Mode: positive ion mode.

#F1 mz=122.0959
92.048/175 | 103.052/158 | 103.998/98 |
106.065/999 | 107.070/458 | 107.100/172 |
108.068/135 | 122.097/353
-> Tentatively N,N-Dimethylaniline, CN(C)c1ccccc1 (C8H11N, [M+H]+). This scan alone may not settle the call. (p = 0.54). tR 8.8 min.
Structure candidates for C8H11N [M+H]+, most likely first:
- N,N-Dimethylaniline, CN(C)c1ccccc1: 0.54
- 2,4,6-Trimethylpyridine, Cc1cc(C)nc(C)c1: 0.05
- none of these: 0.41
Peak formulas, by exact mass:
- 122.097: precursor
- 106.065: C7H8N+
- 92.048: C6H6N+

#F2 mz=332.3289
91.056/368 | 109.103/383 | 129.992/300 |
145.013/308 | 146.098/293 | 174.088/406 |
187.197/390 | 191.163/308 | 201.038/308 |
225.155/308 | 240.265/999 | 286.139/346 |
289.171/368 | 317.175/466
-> Tentatively Benzyl-dimethyl-tetradecylammonium, CCCCCCCCCCCCCC[N+](C)(C)Cc1ccccc1 or a related isomer (C23H42N, [M]+). Much of the strong signal is not assigned to this ion. tR 8.7 min.

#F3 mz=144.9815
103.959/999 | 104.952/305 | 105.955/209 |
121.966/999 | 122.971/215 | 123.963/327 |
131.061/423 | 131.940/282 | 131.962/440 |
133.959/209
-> Reads as inorganic or metal-containing ion. (p = 0.80). tR 8.7 min.

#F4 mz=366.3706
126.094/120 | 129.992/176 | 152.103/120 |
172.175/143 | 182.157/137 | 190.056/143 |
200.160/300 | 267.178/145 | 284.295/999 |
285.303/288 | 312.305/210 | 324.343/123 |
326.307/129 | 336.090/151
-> Ion formula probably C24H48NO+. This scan alone may not settle the call. Much of the strong signal is not assigned to this ion. tR 8.6 min.

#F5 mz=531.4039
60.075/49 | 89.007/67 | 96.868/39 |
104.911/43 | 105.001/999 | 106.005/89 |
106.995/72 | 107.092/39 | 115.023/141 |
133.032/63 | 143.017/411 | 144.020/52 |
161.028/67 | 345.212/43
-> Ion formula probably C30H59O5S+. (p = 0.58). tR 9.2 min.
Structure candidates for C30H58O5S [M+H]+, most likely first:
- Didodecyl 3,3'-sulphinylbispropionate, CCCCCCCCCCCCOC(=O)CC[S+]([O-])CCC(=O)OCCCCCCCCCCCC: 0.43
- none of these: 0.57
Peak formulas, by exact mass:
- 345.212: C18H33O4S+
- 143.017: C6H7O2S+
- 133.032: C5H9O2S+
- 115.023: C5H7OS+
- 105.001: C3H5O2S+
- 89.007: C3H5OS+

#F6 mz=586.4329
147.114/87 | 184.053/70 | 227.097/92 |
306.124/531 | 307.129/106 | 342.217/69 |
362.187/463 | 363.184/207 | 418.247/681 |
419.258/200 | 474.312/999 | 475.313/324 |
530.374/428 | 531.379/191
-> Likely formula C36H60NO3P ([M+H]+, ion C36H61NO3P+). Likely class: Benzene and substituted derivatives. (p = 0.80). tR 8.7 min.
Structure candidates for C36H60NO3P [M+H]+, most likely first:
- CCCCN(CCCC)P(=O)(Oc1ccc(C(C)(C)C)cc1C(C)(C)C)Oc1ccc(C(C)(C)C)cc1C(C)(C)C (in silico): 0.11
- CC(C)(C)c1cc(C(C)(C)C)c(OP(N)(=O)Oc2c(C(C)(C)C)cc(C(C)(C)C)cc2C(C)(C)C)c(C(C)(C)C)c1 (in silico): 0.03
- none of these: 0.86
Peak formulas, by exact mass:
- 530.374: C32H53NO3P+
- 474.312: C28H45NO3P+
- 418.247: C24H37NO3P+
- 362.187: C20H29NO3P+
- 342.217: C18H33NO3P+

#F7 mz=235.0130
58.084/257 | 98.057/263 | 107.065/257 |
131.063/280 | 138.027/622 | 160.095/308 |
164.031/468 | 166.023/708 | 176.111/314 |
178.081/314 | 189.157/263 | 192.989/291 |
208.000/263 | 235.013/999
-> Ion formula probably C8H6F3N2OS+. Much of the strong signal is not assigned to this ion. tR 8.9 min.

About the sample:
Acquired on: maXis
Extract: methanol
Run type: standard
Dose: 10 µM
Study: NIH Pharmacologically Active Library
